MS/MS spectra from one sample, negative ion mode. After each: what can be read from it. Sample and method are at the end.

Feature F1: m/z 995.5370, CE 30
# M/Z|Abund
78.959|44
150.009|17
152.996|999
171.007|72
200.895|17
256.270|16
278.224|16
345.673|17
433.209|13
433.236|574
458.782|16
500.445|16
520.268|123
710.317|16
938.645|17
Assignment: Best ion formula, uncertain: C47H85N2O16P2-. This ion alone may not settle the call. Estimated probability 0.59. Eluted at 1.7 min.

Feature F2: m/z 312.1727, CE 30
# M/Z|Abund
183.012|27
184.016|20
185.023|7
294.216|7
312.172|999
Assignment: Best ion formula, uncertain: C17H27O3S-. The selected precursor is its M+1 isotope peak. Eluted at 1.7 min.

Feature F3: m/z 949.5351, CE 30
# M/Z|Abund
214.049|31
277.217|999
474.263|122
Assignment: Best ion formula, uncertain: C46H83N2O14P2-. Estimated probability 0.52. Eluted at 1.7 min.

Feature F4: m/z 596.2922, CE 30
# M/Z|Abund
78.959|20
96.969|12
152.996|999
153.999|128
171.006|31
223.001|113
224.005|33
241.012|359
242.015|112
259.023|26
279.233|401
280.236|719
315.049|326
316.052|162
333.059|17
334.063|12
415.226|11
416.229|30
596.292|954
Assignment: Composition C27H48O12P-; not identified further. Likely class: Glycerophospholipids. The selected precursor is its M+1 isotope peak. Estimated probability 0.97. Eluted at 1.7 min.

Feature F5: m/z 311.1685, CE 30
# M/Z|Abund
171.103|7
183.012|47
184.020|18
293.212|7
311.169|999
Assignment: Peaks explained: 183.012 C8H7O3S-, 171.103 C9H15O3-. Tentatively 4-undecan-3-ylbenzenesulfonic acid, CCCCCCCCC(CC)c1ccc(S(=O)(=O)O)cc1 or a related isomer (C17H28O3S, [M-H]-). Estimated probability 0.51. Eluted at 1.7 min.
Ranked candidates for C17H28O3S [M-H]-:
4-undecan-3-ylbenzenesulfonic acid, CCCCCCCCC(CC)c1ccc(S(=O)(=O)O)cc1 (28%)
4-undecylbenzenesulfonic acid, CCCCCCCCCCCc1ccc(S(=O)(=O)O)cc1 (12%)
4-undecan-2-ylbenzenesulfonic acid, CCCCCCCCCC(C)c1ccc(S(=O)(=O)O)cc1 (5%)
C11-LAS, CCCCCCC(CCCC)c1ccc(S(=O)(=O)O)cc1 (3%)
other (52%)

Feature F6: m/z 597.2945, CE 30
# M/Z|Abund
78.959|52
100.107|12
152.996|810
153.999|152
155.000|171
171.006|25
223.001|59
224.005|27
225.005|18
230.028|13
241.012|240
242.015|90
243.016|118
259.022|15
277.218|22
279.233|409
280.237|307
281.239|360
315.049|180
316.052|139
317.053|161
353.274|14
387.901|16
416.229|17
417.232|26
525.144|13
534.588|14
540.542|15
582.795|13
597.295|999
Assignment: Formula: undetermined. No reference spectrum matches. Eluted at 1.7 min.

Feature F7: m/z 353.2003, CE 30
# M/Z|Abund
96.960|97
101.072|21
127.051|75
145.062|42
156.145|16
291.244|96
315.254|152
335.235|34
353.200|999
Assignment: Best ion formula, uncertain: C16H33O6S-. This ion alone may not settle the call. Eluted at 1.7 min.

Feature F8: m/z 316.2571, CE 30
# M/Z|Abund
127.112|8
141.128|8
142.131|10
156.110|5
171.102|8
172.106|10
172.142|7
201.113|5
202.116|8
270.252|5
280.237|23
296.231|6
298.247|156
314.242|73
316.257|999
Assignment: Precursor loses H2O to 298.247, 2 H2O to 280.237. Composition C18H35O4-; not identified further. The selected precursor is its M+1 isotope peak. Eluted at 1.7 min.

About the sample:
Source: Helicoverpa armigera
Acquired on: Thermo Fusion Tribrid Orbitrap
Sample: treatment: artificial diet (control); medium: artificial diet; material: whole larvae; method: negative mode; time: mid response (12-24 h); sample source: Mid
Study: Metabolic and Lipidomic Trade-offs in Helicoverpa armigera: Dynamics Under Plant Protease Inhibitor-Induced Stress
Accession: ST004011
